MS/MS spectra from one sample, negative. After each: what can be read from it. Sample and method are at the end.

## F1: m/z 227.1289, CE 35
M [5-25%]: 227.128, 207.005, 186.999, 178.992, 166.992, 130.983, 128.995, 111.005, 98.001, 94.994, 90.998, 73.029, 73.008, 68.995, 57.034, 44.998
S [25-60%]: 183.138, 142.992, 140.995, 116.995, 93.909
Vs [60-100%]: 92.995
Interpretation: C12H19O4-; most likely C12H20O4 as [M-H]-. No structure assigned. Some main peaks are unassigned, so the spectrum may be mixed. The spectrum may be mixed. RT 8.8 min.

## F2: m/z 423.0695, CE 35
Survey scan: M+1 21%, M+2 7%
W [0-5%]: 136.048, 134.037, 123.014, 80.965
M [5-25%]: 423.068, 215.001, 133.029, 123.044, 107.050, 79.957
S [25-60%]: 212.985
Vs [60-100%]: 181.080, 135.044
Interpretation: C18H19N2O6S2-; most likely C18H20N2O6S2 as [M-H]-. No structure assigned. Confidence 0.86. RT 6.8 min.
Peak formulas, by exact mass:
  m/z 80.965 HO3S-
  m/z 107.050 C7H7O-
  m/z 123.044 C7H7O2-
  m/z 133.029 C8H5O2-
  m/z 135.044 C8H7O2-
  m/z 181.080 C9H13N2S-
  m/z 212.985 C8H5O5S-
  m/z 215.001 C8H7O5S-
  m/z 423.068 C18H19N2O6S2- precursor
Structure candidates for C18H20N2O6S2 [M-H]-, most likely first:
  CNCCN1C(=O)C(O)C(c2ccc(OS(=O)(=O)O)cc2)Sc2ccccc21 (in silico): 8%
  CNCCN1C(=O)C(OS(=O)(=O)O)C(c2ccc(O)cc2)Sc2ccccc21 (in silico): 4%
  something else: 88%

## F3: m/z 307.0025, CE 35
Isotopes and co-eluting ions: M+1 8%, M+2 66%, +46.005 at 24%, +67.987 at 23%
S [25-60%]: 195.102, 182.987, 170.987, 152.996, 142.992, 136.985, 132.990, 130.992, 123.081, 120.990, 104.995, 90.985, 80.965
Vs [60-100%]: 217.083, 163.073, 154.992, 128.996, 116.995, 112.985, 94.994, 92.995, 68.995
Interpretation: No confident formula. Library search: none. RT 8.4 min.

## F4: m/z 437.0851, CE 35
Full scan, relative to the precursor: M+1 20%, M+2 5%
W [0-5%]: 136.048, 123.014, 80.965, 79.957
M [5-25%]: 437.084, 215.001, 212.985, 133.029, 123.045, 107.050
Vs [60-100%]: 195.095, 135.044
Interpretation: C19H21N2O6S2-; most likely C19H22N2O6S2 as [M-H]-. No structure assigned. Likely class: Benzothiazepines. Confidence 0.85. RT 6.8 min.
Peak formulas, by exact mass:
  m/z 107.050 C7H7O-
  m/z 123.045 C7H7O2-
  m/z 133.029 C8H5O2-
  m/z 135.044 C8H7O2-
  m/z 195.095 C10H15N2S-
  m/z 212.985 C8H5O5S-
  m/z 215.001 C8H7O5S-
  m/z 437.084 C19H21N2O6S2- precursor

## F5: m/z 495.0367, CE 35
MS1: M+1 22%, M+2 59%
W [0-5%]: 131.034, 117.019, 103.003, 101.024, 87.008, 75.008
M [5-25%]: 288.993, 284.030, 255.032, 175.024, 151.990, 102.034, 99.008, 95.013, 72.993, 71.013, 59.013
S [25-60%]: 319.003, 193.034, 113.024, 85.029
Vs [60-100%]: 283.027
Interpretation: [M-H]- of C21H18Cl2N2O8; probably O=C1Nc2ccc(Cl)cc2C(c2ccccc2Cl)=NC1OC1OC(C(=O)O)C(O)C(O)C1O or a near isomer. Likely class: Organooxygen compounds. Confidence 0.76. RT 7.7 min.
Peak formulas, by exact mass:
  m/z 59.013 C2H3O2-
  m/z 71.013 C3H3O2-
  m/z 72.993 C2HO3-
  m/z 75.008 C2H3O3-
  m/z 85.029 C4H5O2-
  m/z 95.013 C5H3O2-
  m/z 99.008 C4H3O3-
  m/z 102.034 C7H4N-
  m/z 103.003 C3H3O4-
  m/z 113.024 C5H5O3-
  m/z 151.990 C7H3ClNO-
  m/z 175.024 C6H7O6-
  m/z 193.034 C6H9O7-
  m/z 255.032 C14H8ClN2O-
  m/z 283.027 C15H8ClN2O2-
  m/z 288.993 C14H7Cl2N2O-
  m/z 319.003 C15H9Cl2N2O2-
Structure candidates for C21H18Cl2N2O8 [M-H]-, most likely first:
  O=C1Nc2ccc(Cl)cc2C(c2ccccc2Cl)=NC1OC1OC(C(=O)O)C(O)C(O)C1O: 76%
  O=C(O)C1OC(OC2=Nc3ccc(Cl)cc3C(c3ccccc3Cl)=NC2O)C(O)C(O)C1O: 6%
  something else: 18%

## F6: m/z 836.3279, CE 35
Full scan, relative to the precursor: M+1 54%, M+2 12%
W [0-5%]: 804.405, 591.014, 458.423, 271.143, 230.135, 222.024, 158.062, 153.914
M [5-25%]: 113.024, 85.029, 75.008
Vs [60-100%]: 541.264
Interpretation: No confident formula. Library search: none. RT 7.4 min.

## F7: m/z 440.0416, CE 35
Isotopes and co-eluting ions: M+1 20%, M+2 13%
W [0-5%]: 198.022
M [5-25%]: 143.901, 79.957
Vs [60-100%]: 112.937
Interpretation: Reads as inorganic or metal-containing ion. Confidence 0.65. RT 7.4 min.

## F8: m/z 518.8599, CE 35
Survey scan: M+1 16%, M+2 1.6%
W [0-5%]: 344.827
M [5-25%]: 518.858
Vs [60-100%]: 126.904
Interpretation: Reads as inorganic or metal-containing ion. Confidence 0.65. RT 9.1 min.

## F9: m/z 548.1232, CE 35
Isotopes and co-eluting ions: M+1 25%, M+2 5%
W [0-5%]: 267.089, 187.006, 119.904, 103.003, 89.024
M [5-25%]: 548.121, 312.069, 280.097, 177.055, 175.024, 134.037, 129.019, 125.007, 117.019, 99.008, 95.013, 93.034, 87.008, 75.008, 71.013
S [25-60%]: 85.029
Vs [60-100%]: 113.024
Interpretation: Candidate ion formulas, none certain: C25H26NO11S- (score 0.68, explains 93%). If right, neutral C25H27NO11S, [M-H]-. Assuming C25H26NO11S-: assigned ions: 312.069 C17H14NO3S-, 187.006 C7H7O4S-, 177.055 C10H9O3-, 175.024 C6H7O6-, 129.019 C5H5O4-, 125.007 C6H5OS-, 117.019 C4H5O4-, 113.024 C5H5O3-, 103.003 C3H3O4-, 99.008 C4H3O3-, 95.013 C5H3O2-, 93.034 C6H5O-, 89.024 C3H5O3-, 87.008 C3H3O3-, 85.029 C4H5O2-, 75.008 C2H3O3-, 71.013 C3H3O2-. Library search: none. RT 7.3 min.

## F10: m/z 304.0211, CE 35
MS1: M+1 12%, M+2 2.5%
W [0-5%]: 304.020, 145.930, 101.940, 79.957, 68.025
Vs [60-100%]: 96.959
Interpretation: Candidate ion formulas, none certain: C10H8F2N3O4S- (score 0.43, explains 76%). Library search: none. RT 7.0 min.

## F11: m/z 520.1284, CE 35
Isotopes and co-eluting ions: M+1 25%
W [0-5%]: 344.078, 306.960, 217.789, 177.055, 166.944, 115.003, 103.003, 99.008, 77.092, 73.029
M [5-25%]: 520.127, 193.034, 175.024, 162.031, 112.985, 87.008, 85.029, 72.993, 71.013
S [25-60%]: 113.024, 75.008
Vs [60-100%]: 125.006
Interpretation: Candidate ion formulas, none certain: C24H26NO10S- (score 0.37, explains 85%). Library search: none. RT 7.7 min.

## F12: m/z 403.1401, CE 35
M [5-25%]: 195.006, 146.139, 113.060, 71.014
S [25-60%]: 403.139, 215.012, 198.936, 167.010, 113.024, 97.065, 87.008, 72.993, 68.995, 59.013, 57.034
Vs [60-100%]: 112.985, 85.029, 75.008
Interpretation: No confident formula. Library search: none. The spectrum may be mixed. RT 8.1 min.

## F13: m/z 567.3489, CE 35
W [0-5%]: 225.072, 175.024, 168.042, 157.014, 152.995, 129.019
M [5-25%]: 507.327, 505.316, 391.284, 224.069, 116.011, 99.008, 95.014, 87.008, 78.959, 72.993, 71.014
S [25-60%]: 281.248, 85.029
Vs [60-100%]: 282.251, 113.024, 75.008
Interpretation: Ion formula C27H53NO9P-; adduct and structure open. Likely class: Glycerophospholipids. The selected precursor is its M+1 isotope peak. Confidence 0.97. The spectrum may be mixed. RT 8.2 min.

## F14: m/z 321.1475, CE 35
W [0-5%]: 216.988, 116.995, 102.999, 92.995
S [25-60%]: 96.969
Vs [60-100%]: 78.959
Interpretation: Candidate ion formulas, none certain: C14H26O6P- (score 0.79, explains 46%). If right, neutral C14H27O6P, [M-H]-. Assuming C14H26O6P-: assigned ions: 96.969 H2O4P-, 78.959 O3P-. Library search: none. The spectrum may be mixed. RT 9.1 min.

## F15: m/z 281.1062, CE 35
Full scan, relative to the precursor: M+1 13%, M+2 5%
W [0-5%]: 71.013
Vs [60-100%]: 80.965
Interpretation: Ion formula probably C11H21O6S-. Confidence 0.73. RT 7.3 min.
Peak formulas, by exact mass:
  m/z 80.965 HO3S-

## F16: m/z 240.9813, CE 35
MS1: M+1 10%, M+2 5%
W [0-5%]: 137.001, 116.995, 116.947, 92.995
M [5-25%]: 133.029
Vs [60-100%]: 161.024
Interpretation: [M-H]- of C9H6O6S; probably Umbelliferone sulfate, O=c1ccc2ccc(OS(=O)(=O)O)cc2o1 or a near isomer. Confidence 0.82. RT 6.8 min.
Peak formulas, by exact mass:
  m/z 133.029 C8H5O2-
  m/z 161.024 C9H5O3- (loss of SO3)
Structure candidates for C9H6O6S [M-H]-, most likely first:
  Umbelliferone sulfate, O=c1ccc2ccc(OS(=O)(=O)O)cc2o1: 31%
  something else: 69%

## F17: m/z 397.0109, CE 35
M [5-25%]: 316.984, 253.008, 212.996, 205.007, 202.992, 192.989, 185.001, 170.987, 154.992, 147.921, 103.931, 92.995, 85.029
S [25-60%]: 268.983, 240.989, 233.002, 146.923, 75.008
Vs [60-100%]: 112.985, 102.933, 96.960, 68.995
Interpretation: No confident formula. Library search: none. The spectrum may be mixed. RT 9.1 min.

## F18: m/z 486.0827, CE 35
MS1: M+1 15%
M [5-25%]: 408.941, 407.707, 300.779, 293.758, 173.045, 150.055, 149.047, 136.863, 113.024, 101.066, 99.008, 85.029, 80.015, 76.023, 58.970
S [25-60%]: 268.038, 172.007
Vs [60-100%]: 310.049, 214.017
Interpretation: Losses from the precursor: C6H8O6 to 310.049. Candidate ion formulas, none certain: C18H20N3O11S- (score 0.65, explains 69%). If right, neutral C18H21N3O11S, [M-H]-. Assuming C18H20N3O11S-: fragment formulas: 310.049 C12H12N3O5S-, 268.038 C10H10N3O4S-, 214.017 C8H8NO4S-, 173.045 C7H9O5-, 172.007 C6H6NO3S-, 150.055 C8H8NO2-, 113.024 C5H5O3-, 99.008 C4H3O3-, 85.029 C4H5O2-. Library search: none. RT 6.8 min.

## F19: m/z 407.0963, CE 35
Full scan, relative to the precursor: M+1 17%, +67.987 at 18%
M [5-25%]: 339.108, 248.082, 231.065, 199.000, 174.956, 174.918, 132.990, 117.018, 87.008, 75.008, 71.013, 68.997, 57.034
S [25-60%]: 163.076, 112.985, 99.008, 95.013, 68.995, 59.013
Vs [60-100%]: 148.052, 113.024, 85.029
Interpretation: C17H20NaO10-; most likely C16H20O8 as [M-H+HCOONa]-. No structure assigned. This ion alone may not settle the call. Confidence 0.86. RT 7.5 min.
Peak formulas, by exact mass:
  m/z 57.034 C3H5O-
  m/z 59.013 C2H3O2-
  m/z 68.995 CH2NaO2-
  m/z 68.997 C3HO2-
  m/z 71.013 C3H3O2-
  m/z 75.008 C2H3O3-
  m/z 85.029 C4H5O2-
  m/z 87.008 C3H3O3-
  m/z 95.013 C5H3O2-
  m/z 99.008 C4H3O3-
  m/z 112.985 C2H2NaO4-
  m/z 113.024 C5H5O3-
  m/z 117.018 C4H5O4-
  m/z 148.052 C9H8O2-•
  m/z 163.076 C10H11O2-
  m/z 231.065 C13H11O4-

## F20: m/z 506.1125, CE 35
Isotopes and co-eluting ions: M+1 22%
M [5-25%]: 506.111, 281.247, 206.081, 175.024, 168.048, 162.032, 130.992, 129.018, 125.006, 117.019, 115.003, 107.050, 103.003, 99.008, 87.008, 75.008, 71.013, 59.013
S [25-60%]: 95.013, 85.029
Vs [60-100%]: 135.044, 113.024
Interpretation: Candidate ion formulas, none certain: C23H24NO10S- (score 0.82, explains 92%). If right, neutral C23H25NO10S, [M-H]-. Assuming C23H24NO10S-: main product ions: 206.081 C11H12NO3-, 175.024 C6H7O6-, 168.048 C8H10NOS-, 135.044 C8H7O2-, 129.018 C5H5O4-, 125.006 C6H5OS-, 117.019 C4H5O4-, 115.003 C4H3O4-, 113.024 C5H5O3-, 107.050 C7H7O-, 103.003 C3H3O4-, 99.008 C4H3O3-, 95.013 C5H3O2-, 87.008 C3H3O3-, 85.029 C4H5O2-, 75.008 C2H3O3-, 71.013 C3H3O2-, 59.013 C2H3O2-. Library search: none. RT 7.1 min.

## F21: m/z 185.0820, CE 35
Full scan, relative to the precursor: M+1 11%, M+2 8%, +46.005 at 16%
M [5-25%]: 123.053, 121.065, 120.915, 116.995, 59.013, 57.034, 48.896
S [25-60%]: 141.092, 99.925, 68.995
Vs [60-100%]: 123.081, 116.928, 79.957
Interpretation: C9H13O4-; most likely C9H14O4 as [M-H]-. No structure assigned. Some main peaks are unassigned, so the spectrum may be mixed. RT 7.0 min.

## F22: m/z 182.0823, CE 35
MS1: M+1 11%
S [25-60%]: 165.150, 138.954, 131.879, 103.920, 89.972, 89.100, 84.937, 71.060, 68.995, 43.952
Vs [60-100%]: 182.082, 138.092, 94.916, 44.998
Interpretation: Ion formula probably C9H12NO3-. This ion alone may not settle the call. Some main peaks are unassigned, so the spectrum may be mixed. RT 6.9 min.

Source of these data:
Sample origin: Homo sapiens
MS platform: Thermo Orbitrap Fusion Lumos Tribrid
Material: bone marrow serum
Method: reversed-phase negative
Time: day 28 after CAR T infusion
Treatment: CD19 CAR T cell therapy
Clinical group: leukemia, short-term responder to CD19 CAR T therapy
Run details: sample source: Bone marrow serum
Project: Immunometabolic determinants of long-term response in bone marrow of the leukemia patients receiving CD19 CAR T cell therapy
